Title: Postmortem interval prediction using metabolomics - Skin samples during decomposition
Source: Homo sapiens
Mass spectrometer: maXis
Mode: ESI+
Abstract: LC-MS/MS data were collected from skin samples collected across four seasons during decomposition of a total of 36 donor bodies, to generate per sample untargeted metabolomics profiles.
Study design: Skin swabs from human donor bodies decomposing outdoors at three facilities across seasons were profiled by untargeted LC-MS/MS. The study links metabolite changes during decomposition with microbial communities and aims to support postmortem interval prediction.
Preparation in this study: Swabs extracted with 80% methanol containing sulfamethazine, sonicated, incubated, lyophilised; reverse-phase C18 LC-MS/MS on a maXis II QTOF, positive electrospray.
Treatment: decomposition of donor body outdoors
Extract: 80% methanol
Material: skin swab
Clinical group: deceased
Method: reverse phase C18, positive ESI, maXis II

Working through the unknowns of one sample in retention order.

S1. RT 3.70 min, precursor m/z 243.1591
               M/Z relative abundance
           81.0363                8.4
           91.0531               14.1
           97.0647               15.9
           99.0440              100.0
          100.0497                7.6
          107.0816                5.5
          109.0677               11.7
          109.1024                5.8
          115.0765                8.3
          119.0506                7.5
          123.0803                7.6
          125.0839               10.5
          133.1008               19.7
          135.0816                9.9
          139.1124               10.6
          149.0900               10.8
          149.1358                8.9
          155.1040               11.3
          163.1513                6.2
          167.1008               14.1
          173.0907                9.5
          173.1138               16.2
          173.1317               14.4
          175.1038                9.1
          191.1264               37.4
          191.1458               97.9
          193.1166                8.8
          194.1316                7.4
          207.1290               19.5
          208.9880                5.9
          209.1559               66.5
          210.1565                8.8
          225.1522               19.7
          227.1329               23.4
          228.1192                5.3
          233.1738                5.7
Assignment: Ion formula probably C13H23O4+. A better scan would help confirm this. Much of the strong signal is not assigned to this ion.

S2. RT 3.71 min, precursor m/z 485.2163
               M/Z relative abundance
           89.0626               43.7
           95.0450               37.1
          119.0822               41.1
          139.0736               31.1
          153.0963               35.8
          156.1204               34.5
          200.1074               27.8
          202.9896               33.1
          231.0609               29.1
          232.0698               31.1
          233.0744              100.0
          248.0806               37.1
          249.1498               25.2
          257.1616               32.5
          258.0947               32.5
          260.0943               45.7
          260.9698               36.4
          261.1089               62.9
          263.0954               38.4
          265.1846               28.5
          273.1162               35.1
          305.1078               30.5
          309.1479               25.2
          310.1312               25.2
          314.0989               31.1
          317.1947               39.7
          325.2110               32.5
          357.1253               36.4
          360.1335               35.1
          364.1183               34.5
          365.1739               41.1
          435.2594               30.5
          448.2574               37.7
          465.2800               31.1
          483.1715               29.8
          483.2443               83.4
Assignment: Ion formula probably C25H34NaO8+. This ion alone may not settle the call.

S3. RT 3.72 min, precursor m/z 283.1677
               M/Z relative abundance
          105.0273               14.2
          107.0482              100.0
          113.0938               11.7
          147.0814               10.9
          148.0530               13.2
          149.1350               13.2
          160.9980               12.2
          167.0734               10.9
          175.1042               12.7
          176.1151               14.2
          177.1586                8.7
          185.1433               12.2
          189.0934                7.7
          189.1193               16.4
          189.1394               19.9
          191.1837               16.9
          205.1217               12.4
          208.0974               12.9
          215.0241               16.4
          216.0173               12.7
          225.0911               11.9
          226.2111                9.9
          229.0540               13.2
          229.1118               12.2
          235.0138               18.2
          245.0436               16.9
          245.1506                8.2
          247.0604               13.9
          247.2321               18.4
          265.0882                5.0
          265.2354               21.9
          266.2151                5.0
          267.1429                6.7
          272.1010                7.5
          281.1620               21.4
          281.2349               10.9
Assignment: Composition C19H23O2+; not identified further. A better scan would help confirm this. Much of the strong signal is not assigned to this ion.

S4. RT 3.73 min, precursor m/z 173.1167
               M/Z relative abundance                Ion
           93.0696                4.0
           95.0834               11.5
           99.0419                3.8
          109.1014                3.5
          119.0843                3.1
          137.0986                9.1
          155.0570                5.5
          155.1061              100.0 C9H15O2+ (loss of H2O)
          156.1096               11.7
Assignment: Ion C9H17O3+, likely [M+H]+ of C9H16O3; structure open. A better scan would help confirm this. Confidence 0.93.
Chance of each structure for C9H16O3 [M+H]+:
- Hexacyclonate, O=C(O)CC1(CO)CCCCC1: 22%
- 6-(2-hydroxybutyl)oxan-2-one, CCC(O)CC1CCCC(=O)O1: 8%
- FA 9:1+1O, O=CCCCCCCCC(=O)O: 7%
- 8-oxo-nonanoic acid, CC(=O)CCCCCCC(=O)O: 6%
- none of these: 57%

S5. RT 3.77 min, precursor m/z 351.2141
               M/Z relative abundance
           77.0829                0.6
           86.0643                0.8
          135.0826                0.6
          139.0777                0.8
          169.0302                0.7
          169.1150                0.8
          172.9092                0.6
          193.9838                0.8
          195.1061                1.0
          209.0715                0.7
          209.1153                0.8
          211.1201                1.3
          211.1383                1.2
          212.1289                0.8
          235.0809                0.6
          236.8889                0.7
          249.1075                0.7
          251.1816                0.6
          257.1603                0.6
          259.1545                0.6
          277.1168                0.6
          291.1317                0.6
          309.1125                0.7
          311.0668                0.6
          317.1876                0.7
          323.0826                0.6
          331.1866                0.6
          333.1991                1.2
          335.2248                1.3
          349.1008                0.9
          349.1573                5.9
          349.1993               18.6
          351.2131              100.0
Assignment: Ion formula probably C20H31O5+. A better scan would help confirm this.

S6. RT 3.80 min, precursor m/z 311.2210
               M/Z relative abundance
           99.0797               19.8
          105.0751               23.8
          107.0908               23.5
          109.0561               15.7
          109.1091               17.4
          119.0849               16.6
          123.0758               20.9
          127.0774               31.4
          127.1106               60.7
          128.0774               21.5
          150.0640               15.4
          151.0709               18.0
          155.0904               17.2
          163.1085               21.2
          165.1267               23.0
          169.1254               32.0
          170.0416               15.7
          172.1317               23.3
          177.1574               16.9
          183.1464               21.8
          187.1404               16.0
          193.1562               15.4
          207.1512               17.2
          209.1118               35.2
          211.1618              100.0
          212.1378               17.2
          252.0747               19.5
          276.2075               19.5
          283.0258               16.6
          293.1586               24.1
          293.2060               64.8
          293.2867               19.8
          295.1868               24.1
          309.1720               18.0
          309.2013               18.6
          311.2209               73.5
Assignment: Ion formula probably C18H31O4+. A better scan would help confirm this. Much of the strong signal is not assigned to this ion.

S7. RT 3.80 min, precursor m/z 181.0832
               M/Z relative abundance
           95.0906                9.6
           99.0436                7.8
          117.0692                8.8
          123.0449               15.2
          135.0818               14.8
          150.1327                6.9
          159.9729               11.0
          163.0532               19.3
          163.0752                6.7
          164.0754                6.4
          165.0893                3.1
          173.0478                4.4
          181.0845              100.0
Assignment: Composition C10H13O3+; not identified further. A better scan would help confirm this.

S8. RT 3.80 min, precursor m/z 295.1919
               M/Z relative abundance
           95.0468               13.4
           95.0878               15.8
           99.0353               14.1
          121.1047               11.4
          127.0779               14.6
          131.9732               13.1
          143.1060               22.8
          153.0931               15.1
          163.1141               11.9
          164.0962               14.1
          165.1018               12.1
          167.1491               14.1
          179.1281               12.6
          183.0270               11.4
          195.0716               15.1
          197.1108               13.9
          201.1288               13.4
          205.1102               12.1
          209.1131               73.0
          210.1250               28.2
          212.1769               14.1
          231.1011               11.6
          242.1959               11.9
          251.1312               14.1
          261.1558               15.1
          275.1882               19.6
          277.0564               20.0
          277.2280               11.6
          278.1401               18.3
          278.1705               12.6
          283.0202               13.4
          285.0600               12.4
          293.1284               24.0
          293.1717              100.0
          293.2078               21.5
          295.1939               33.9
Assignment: Ion formula probably C17H27O4+. A better scan would help confirm this. Much of the strong signal is not assigned to this ion.

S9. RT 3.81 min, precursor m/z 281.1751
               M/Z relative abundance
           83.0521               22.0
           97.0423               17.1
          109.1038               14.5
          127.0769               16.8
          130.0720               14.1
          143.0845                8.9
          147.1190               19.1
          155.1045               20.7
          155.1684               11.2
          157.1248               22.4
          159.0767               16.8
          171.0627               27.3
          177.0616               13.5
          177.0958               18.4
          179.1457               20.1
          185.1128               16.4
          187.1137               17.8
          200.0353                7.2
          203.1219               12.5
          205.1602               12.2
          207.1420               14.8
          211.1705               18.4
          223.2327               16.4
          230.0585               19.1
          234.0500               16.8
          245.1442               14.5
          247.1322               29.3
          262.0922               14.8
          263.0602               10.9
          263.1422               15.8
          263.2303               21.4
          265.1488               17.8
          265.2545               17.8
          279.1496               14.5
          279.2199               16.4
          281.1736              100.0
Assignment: Ion formula probably C16H25O4+. A better scan would help confirm this. Much of the strong signal is not assigned to this ion.

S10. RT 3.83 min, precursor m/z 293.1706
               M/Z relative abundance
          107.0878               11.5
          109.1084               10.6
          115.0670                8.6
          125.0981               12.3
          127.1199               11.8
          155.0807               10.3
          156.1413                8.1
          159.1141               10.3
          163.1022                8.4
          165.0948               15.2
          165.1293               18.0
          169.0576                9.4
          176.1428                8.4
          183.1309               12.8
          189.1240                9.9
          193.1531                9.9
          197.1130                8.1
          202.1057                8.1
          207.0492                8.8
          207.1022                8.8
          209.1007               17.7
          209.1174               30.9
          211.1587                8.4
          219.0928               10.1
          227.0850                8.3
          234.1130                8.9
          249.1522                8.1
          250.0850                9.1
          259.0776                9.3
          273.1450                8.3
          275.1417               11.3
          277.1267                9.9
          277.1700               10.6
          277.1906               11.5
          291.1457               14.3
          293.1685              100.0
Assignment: Low-mass fragments fit 165.1293 C11H17O+.

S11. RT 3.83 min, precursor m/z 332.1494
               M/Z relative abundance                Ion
          105.0091                6.3
          137.0478                5.8
          148.9255                8.4
          148.9949                5.0
          149.0612              100.0          C9H9O2+
          150.0721               12.8
          163.1003                5.5
          177.0280                5.4
          181.0469                5.0
          181.1244                4.8        C11H17O2+
          183.1123                8.6
          188.1432                5.4         C13H18N+
          199.0696                6.3
          204.0743                5.2
          207.0969                9.9
          209.1169               18.8        C12H17O3+
          218.0487                7.2
          219.1321                5.4
          234.0130                6.8
          240.0648                5.9
          241.1968                6.4
          245.0728                5.8
          254.0406                6.8
          267.0345                7.8
          295.1408                5.9
          295.1888               34.0
          296.1872               18.2
          297.1446                7.5
          299.0937               13.7
          303.1337                5.0
          313.1649                7.8
          315.1734                6.3
          316.0764                6.8
          329.0944               10.3
          330.1365                7.2
          330.2000                6.0
Assignment: Ion formula probably C18H22NO5+. Confidence 0.57.

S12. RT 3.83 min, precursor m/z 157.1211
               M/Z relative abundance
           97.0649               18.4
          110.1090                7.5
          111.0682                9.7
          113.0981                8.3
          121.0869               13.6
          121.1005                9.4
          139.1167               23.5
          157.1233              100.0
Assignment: Ion C9H17O2+, likely [M+H]+ of C9H16O2; structure open.

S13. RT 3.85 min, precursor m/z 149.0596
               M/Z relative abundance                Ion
          105.0329               20.3 C7H5O+ (loss of C2H4O)
          131.0430                5.0
          149.0589              100.0 C9H9O2+ precursor
Assignment: Ion C9H9O2+, likely [M+H]+ of C9H8O2; structure open. A better scan would help confirm this. Confidence 0.91.
Chance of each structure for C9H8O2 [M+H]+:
- Cinnamic acid, O=C(O)C=Cc1ccccc1: 44%
- Vinyl benzoate, C=COC(=O)c1ccccc1: 13%
- none of these: 43%

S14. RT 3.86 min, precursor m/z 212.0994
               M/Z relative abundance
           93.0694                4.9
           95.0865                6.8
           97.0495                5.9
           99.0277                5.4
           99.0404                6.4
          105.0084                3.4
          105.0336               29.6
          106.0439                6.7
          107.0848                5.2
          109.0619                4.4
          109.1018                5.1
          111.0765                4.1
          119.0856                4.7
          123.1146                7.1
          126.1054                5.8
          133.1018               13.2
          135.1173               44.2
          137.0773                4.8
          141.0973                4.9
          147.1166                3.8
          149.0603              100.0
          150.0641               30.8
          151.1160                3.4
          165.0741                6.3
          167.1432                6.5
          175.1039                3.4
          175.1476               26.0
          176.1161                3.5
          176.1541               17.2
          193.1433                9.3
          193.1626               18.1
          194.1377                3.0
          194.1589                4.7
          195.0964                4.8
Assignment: Ion C11H15O4+, likely [M+H]+ of C11H14O4; structure open. The selected precursor is its M+1 isotope peak. Confidence 0.72.

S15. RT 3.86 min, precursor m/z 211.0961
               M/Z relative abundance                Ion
           84.0883                4.4
           93.0343                3.3
           93.0633                3.6
           94.0741                4.0
           95.0877                3.6
           96.0851                3.5
           97.0898                3.2
           99.0446               21.1          C5H7O2+
          105.0331               40.0           C7H5O+
          105.0679                3.5
          106.0392               10.5
          109.0945                3.1
          112.9571                3.3
          115.0745                3.2
          119.0899               14.8
          122.1080                4.1
          123.1139                4.4
          129.0899                3.3
          133.0787                4.2
          133.1001                6.3 C10H13+ (loss of CH2O4)
          135.1176               39.2
          136.1132                6.0
          141.0914                5.9 C8H13O2+ (loss of C3H2O2)
          141.1314                3.4
          149.0241                7.0 C8H5O3+ (loss of C3H10O)
          149.0598              100.0 C9H9O2+ (loss of C2H6O2)
          150.0421                5.5
          150.0668                9.1
          153.1299                5.6
          154.1356                3.8
          165.0805                4.2
          167.1013                3.5
          175.1502               53.7
          176.1440                8.1
          193.1613               58.0
          194.1638                6.5
Assignment: Ion C11H15O4+, likely [M+H]+ of C11H14O4; structure open. Confidence 0.79.
Chance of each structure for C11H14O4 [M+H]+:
- 2-(2-Hydroxyethoxy)ethyl benzoate, O=C(OCCOCCO)c1ccccc1: 30%
- none of these: 70%

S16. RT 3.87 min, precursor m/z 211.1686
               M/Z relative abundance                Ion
           85.0665                3.8
           95.0791                3.6
           99.0409               16.3
          105.0316               30.5
          106.0156                5.1
          106.0357               12.2
          107.0863               10.3           C8H11+
          109.0516                3.5
          110.0788                3.6
          119.0580                4.6
          119.0872               16.9
          124.1202                3.9
          133.1026               43.2 C10H13+ (loss of C3H10O2)
          135.0554                4.1
          135.0833                9.5
          135.1170               47.6 C10H15+ (loss of C3H8O2)
          137.0930                4.5
          139.1050                4.1
          142.1339                3.7
          149.0601              100.0
          150.0570                7.7
          153.1228                4.7
          154.1257                4.7
          155.1028                3.5
          161.1155                4.1
          175.0697                4.1
          175.1155                9.6
          175.1481               89.6 C13H19+ (loss of 2 H2O)
          176.1500               10.3
          178.9796                4.3
          182.1566                4.3
          192.9899                4.6
          193.1575               40.2 C13H21O+ (loss of H2O)
          194.1622               10.5
          211.1665               32.0
Assignment: Ion formula probably C13H23O2+. Confidence 0.79.
Chance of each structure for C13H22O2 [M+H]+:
- 4-(4-hydroxy-2,6,6-trimethylcyclohexen-1-yl)butan-2-one, CC(=O)CCC1=C(C)CC(O)CC1(C)C: 4%
- 4,7,7-trimethyl-3-prop-2-enyl-6-oxabicyclo[3.2.1]octan-3-ol, C=CCC1(O)CC2CC(OC2(C)C)C1C: 4%
- Octahydro-2,5,5,8a-tetramethyl-7H-1-benzopyran-7-one, CC1CCC2C(C)(C)CC(=O)CC2(C)O1: 4%
- none of these: 88%
